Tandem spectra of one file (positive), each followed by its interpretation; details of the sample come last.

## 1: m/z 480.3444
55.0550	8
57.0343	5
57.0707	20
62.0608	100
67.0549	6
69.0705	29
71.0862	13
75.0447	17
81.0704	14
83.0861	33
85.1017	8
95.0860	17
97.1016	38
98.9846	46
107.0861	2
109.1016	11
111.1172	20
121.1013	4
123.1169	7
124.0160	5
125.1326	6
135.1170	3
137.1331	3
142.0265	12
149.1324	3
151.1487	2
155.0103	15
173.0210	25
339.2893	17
Main product ions: 98.9846 H4O4P+, 97.1016 C7H13+, 62.0608 C2H8NO+. Probably LPE O-19:1, C24H50NO6P, as [M+H]+. RT = 18.1 min

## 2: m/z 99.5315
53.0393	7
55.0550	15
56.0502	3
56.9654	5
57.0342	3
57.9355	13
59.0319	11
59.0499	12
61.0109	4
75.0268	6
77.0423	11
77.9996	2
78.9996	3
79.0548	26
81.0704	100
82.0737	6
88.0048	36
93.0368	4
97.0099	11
No annotation. RT = 17.8 min

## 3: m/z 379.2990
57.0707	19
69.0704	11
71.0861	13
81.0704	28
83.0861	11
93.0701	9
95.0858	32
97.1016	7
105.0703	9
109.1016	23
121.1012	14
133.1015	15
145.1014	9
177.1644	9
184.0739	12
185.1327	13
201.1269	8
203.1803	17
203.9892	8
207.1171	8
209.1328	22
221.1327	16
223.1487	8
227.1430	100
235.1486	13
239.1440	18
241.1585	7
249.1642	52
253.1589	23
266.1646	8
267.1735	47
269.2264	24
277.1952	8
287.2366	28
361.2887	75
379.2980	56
By mass alone: 133.1015 C10H13+, 121.1012 C9H13+, 109.1016 C8H13+, 95.0858 C7H11+, 83.0861 C6H11+, 81.0704 C6H9+, 71.0861 C5H11+, 69.0704 C5H9+. RT = 18.4 min

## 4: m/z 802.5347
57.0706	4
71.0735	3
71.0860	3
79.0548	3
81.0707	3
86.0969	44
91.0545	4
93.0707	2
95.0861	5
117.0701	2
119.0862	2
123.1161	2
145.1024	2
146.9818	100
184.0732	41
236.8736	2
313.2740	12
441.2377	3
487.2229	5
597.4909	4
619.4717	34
Peaks explained: 313.2740 C19H37O3+, 146.9818 C2H5NaO4P+, 86.0969 C5H12N+. C44H78NNaO8P+; most likely C44H78NO8P as [M+Na]+. No structure assigned. Class: Glycerophospholipids. RT = 18.5 min

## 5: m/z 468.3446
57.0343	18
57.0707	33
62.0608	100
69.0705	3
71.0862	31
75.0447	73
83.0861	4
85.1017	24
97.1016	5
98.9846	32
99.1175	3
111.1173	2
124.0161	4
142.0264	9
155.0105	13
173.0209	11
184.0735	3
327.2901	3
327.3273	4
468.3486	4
Fragments: 98.9846 H4O4P+, 85.1017 C6H13+, 75.0447 C3H7O2+, 71.0862 C5H11+, 62.0608 C2H8NO+, 57.0707 C4H9+. Tentatively the lipid LPE O-18:0 (C23H50NO6P, [M+H]+). RT = 18.4 min

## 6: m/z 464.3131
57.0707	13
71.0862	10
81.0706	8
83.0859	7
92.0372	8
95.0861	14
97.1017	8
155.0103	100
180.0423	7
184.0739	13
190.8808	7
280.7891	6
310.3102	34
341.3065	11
Fragment formulas: 184.0739 C5H15NO4P+, 155.0103 C3H8O5P+, 95.0861 C7H11+. Ion formula probably C23H47NO6P+. RT = 18.0 min

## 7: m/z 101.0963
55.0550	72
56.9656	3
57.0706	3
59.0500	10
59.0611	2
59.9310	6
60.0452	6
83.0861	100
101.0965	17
Losses from the precursor: H2O to 83.0861, C2H6O to 55.0550. Assigned ions: 83.0861 C6H11+, 55.0550 C4H7+. C6H13O+; most likely C6H12O as [M+H]+. No structure assigned. RT = 18.7 min.
Ranked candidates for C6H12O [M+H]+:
12% Ethyl isopropyl ketone, CCC(=O)C(C)C
3% Methyl isobutyl ketone, CC(=O)CC(C)C
85% not listed

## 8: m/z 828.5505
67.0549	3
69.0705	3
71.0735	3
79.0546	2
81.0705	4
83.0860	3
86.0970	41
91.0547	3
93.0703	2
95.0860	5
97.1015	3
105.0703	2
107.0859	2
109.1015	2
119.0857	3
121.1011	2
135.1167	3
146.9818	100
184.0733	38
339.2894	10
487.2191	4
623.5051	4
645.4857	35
Peaks explained: 146.9818 C2H5NaO4P+, 86.0970 C5H12N+. C46H80NNaO8P+; most likely C46H80NO8P as [M+Na]+. No structure assigned. Class: Glycerophospholipids. RT = 18.5 min

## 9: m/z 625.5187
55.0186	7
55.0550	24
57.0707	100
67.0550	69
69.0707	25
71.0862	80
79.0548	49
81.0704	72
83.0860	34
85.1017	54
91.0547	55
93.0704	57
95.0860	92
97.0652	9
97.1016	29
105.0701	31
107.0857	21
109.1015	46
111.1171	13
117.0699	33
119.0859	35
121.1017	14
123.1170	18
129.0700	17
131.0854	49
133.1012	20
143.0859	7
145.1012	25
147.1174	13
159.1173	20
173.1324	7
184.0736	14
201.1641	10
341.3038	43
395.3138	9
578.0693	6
Fragments: 95.0860 C7H11+, 57.0707 C4H9+. C41H69O4+; most likely C41H70O5 as [M+H-H2O]+. No structure assigned. Class: Glycerolipids. RT = 18.0 min

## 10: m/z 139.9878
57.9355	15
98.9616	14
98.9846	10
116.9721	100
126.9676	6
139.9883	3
Reads as inorganic or metal-containing ion. RT = 18.0 min

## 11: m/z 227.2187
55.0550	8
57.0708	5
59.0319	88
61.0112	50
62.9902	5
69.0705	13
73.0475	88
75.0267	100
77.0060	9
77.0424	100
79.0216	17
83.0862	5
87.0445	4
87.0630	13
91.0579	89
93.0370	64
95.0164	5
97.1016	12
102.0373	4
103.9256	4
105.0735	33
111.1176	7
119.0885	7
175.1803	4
No annotation. RT = 18.0 min

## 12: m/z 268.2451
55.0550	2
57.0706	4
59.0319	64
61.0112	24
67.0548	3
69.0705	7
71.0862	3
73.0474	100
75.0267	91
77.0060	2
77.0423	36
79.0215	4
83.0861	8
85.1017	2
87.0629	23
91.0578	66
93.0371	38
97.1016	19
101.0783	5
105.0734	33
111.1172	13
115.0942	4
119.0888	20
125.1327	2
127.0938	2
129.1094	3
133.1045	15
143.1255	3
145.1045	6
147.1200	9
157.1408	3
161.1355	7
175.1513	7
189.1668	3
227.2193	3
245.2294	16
Unknown. RT = 18.4 min

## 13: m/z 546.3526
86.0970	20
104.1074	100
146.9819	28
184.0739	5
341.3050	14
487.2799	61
Fragment formulas: 487.2799 C23H45NaO7P+, 146.9819 C2H5NaO4P+, 104.1074 C5H14NO+, 86.0970 C5H12N+. C26H54NNaO7P+; most likely C26H54NO7P as [M+Na]+. No structure assigned. Class: Glycerophospholipids. RT = 18.1 min

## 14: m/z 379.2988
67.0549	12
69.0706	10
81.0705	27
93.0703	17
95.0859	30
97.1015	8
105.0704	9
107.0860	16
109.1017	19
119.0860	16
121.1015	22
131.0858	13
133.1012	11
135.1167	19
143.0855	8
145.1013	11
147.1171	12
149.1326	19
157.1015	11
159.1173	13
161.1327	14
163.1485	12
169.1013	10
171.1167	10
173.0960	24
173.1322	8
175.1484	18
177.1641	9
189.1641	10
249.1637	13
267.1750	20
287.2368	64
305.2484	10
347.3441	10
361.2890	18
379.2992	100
Losses from the precursor: H2O to 361.2890. Ion formula C27H39O+; adduct and structure open. This ion alone may not settle the call. RT = 18.1 min

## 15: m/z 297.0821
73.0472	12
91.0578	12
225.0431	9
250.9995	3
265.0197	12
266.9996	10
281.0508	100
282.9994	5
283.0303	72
Probably not a sample metabolite as such: iron adduct ion, FeC10H25O4S+. RT = 18.8 min

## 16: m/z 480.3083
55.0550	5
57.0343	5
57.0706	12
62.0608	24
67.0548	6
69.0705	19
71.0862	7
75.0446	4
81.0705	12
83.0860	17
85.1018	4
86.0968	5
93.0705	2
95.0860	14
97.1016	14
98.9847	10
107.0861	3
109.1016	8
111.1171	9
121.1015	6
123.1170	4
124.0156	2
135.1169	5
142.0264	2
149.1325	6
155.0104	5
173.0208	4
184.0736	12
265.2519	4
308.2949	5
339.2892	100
Peaks explained: 97.1016 C7H13+, 83.0860 C6H11+, 69.0705 C5H9+, 62.0608 C2H8NO+. Ion formula C23H47NO7P+; adduct and structure open. Class: Glycerophospholipids. RT = 17.9 min

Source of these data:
Species: Caenorhabditis elegans
Instrument: Q Exactive HF
Genotype: wild type (N2)
Material: worm body (endo-metabolome)
Method: MS2 acquisition: top5
Project: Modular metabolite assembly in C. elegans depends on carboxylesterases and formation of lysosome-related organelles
